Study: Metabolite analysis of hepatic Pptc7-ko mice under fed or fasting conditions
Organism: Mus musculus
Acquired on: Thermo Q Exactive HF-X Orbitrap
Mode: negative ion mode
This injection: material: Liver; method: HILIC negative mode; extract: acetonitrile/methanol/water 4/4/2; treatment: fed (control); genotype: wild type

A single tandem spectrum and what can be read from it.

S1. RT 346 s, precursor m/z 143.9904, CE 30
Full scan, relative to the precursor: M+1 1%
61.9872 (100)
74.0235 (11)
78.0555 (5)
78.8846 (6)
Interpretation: Reads as inorganic or metal-containing ion.
